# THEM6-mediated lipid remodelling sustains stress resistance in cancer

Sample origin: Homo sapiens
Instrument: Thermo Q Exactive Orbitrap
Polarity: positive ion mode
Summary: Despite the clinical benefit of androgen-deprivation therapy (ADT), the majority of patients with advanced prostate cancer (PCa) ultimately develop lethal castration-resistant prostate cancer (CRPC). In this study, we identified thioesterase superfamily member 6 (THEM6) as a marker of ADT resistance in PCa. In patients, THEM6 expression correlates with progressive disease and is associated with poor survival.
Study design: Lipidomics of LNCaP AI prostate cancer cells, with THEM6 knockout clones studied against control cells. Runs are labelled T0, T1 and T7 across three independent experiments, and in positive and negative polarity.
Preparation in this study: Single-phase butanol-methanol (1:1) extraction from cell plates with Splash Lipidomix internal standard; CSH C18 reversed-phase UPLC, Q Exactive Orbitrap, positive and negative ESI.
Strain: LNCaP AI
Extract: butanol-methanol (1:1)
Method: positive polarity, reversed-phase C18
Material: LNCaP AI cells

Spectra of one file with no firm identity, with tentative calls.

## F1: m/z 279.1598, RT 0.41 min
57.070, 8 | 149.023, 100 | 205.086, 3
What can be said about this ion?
[M+H]+ of C16H22O4; a weak lead is Dibutyl phthalate, CCCCOC(=O)c1ccccc1C(=O)OCCCC or something close to it.
Structure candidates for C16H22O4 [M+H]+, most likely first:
- Dibutyl phthalate, CCCCOC(=O)c1ccccc1C(=O)OCCCC (0.41)
- Butyl isobutyl phthalate, CCCCOC(=O)c1ccccc1C(=O)OCC(C)C (0.07)
- Octyl hydrogen phthalate, CCCCCCCCOC(=O)c1ccccc1C(=O)O (0.06)
- Diisobutyl phthalate, CC(C)COC(=O)c1ccccc1C(=O)OCC(C)C (0.03)
- something else (0.43)
Fragment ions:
- m/z 57.070 C4H9+
- m/z 149.023 C8H5O3+

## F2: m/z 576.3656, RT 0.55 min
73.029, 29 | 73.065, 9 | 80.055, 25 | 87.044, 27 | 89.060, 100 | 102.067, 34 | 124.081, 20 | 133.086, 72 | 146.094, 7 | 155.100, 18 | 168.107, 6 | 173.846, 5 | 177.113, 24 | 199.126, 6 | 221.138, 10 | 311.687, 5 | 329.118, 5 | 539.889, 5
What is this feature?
Fragments with one fitting formula: 133.086 C6H13O3+, 89.060 C4H9O2+, 87.044 C4H7O2+, 73.065 C4H9O+, 73.029 C3H5O2+.

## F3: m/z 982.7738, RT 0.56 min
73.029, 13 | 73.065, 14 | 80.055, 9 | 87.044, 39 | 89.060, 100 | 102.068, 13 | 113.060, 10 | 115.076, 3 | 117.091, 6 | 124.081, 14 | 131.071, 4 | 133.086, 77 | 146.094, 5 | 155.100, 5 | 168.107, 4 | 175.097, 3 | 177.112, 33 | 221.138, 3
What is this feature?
Fragments with one fitting formula: 133.086 C6H13O3+, 117.091 C6H13O2+, 113.060 C6H9O2+, 89.060 C4H9O2+, 87.044 C4H7O2+, 73.065 C4H9O+, 73.029 C3H5O2+.

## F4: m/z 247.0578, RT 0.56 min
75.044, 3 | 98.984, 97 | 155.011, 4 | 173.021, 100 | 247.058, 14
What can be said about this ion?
Likely glycero-3-phospho-(1'-glycerol), O=P(O)(OCC(O)CO)OCC(O)CO (C6H15O8P, [M+H]+).
Structure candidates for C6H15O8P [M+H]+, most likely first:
- glycero-3-phospho-(1'-glycerol), O=P(O)(OCC(O)CO)OCC(O)CO (0.72)
- O=P(O)(OCC(O)CO)OC(CO)CO (0.04)
- something else (0.24)
Fragment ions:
- m/z 98.984 H4O4P+
- m/z 173.021 C3H10O6P+
- m/z 247.058 C6H16O8P+ precursor

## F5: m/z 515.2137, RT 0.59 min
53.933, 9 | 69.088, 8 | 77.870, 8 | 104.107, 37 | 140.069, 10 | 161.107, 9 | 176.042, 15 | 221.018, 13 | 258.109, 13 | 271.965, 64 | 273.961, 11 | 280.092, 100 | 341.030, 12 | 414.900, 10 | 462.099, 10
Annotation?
Composition C16H41N2O12P2+; not identified further. This ion alone may not settle the call.

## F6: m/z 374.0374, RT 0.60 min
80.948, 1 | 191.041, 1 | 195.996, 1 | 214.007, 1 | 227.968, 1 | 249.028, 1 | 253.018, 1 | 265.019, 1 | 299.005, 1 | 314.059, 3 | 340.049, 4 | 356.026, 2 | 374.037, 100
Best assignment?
Tentative formulas, best first: C15H14FKN3O3S+ (88% of fragment height). The first would be C15H14FN3O3S as [M+K]+. If C15H14FKN3O3S+: fragment formulas: 356.026 C15H12FKN3O2S+, 340.049 C15H12FKN3O3+, 299.005 C13H9FKN2OS+, 265.019 C13H10KN2S+, 253.018 C12H7FKN2O+. Mass differences fit H2O to 356.026, H2S to 340.049, C2H5NO2 to 299.005.

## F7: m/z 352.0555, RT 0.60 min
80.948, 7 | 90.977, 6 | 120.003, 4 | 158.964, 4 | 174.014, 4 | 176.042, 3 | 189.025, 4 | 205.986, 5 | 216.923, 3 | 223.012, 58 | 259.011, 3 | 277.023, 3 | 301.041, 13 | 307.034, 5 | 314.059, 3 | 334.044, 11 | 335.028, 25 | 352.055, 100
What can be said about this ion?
Mass differences fit NH3 to 335.028, H2O to 334.044, C5H7NO3 to 223.012.

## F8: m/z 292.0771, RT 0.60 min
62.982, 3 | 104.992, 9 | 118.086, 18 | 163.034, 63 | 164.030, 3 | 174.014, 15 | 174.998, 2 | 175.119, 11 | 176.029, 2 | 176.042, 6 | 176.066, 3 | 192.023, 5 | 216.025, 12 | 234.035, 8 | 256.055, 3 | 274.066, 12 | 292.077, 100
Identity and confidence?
Tentative formulas, best first: C11H19NO4PS+ (84% of fragment height). Mass differences fit H2O to 274.066, C5H7NO3 to 163.034.

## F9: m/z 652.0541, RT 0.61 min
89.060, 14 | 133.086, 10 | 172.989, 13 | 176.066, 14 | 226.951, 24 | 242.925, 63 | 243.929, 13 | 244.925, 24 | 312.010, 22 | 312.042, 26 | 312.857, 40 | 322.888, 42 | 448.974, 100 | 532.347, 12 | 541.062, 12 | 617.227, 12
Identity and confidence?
Likely inorganic or metal-containing ion.

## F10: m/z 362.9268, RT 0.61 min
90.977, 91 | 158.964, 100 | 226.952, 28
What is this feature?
Likely salt cluster ion: C5H5O10Na6+.

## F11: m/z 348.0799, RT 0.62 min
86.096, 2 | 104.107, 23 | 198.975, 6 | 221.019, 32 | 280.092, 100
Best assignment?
Tentative formulas, best first: C13H15N3NaO7+ (100% of fragment height). Fragments with one fitting formula: 104.107 C5H14NO+.

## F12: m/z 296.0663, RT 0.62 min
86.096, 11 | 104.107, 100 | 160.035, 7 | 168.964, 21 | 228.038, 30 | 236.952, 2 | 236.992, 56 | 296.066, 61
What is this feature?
Likely Glycero-3-phosphocholine, C[N+](C)(C)CCOP(=O)([O-])OCC(O)CO (C8H20NO6P, [M+K]+). This ion alone may not settle the call.
Fragment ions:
- m/z 86.096 C5H12N+
- m/z 104.107 C5H14NO+ choline
- m/z 236.992 C5H11KO6P+ (piece *CCOP(=O)([O-])OCC(O)CO)
- m/z 296.066 C8H20KNO6P+ precursor

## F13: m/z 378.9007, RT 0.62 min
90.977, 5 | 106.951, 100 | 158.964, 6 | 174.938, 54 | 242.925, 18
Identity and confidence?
Likely inorganic or metal-containing ion.

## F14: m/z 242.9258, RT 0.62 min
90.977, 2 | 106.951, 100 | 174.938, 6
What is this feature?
Likely salt cluster ion: C3H3O6Na3K+.

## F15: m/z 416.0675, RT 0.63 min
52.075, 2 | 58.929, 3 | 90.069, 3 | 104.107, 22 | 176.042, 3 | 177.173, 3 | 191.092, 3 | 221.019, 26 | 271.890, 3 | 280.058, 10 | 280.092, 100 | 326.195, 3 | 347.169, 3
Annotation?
Tentative formulas, best first: C16H19ClN3O6S+ (70% of fragment height). Fragments with one fitting formula: 104.107 C5H14NO+.

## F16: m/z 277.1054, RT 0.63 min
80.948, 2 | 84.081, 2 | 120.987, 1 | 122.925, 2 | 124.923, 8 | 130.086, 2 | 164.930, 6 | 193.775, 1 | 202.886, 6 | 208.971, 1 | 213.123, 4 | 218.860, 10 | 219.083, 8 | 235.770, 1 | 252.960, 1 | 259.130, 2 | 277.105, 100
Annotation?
Fragments with one fitting formula: 130.086 C6H12NO2+, 84.081 C5H10N+.

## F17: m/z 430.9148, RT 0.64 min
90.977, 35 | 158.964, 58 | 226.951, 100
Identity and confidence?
Likely inorganic or metal-containing ion.

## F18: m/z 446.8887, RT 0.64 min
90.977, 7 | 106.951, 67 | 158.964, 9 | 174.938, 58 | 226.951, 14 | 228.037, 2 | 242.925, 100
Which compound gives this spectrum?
Likely inorganic or metal-containing ion.

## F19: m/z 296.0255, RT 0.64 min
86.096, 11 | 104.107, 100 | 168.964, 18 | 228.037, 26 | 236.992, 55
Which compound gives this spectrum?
Fragments with one fitting formula: 86.096 C5H12N+.

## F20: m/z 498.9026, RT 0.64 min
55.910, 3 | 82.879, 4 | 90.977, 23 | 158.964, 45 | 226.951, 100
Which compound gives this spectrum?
Likely inorganic or metal-containing ion.

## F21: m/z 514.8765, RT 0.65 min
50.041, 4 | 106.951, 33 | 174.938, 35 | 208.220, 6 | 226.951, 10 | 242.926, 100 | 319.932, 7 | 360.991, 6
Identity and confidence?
Likely inorganic or metal-containing ion.

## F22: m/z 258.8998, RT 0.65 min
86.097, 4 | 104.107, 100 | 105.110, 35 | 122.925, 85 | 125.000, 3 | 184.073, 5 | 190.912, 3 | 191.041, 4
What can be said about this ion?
Likely salt cluster ion: C3H3O6Na2K2+.

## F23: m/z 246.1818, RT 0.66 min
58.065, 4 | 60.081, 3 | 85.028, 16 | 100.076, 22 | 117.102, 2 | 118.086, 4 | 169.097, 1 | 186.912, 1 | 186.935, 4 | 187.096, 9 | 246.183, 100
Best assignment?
Ion formula probably C11H24N3O3+. This spectrum alone may not be enough to confirm it.
Structure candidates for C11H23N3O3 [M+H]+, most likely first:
- N8-succinylspermidine, NCCCNCCCCNC(=O)CCC(=O)O (0.47)
- something else (0.53)
Fragment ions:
- m/z 58.065 C3H8N+
- m/z 60.081 C3H10N+
- m/z 85.028 C4H5O2+
- m/z 100.076 C5H10NO+
- m/z 117.102 C5H13N2O+
- m/z 118.086 C5H12NO2+
- m/z 246.183 C11H24N3O3+ precursor

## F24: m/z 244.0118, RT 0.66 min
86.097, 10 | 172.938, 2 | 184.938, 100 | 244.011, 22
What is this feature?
Likely inorganic or metal-containing ion.

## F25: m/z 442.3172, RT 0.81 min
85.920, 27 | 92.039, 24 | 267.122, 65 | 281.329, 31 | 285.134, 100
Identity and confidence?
Ion formula probably C24H44NO6+. Much of the strong signal is not assigned to this ion.
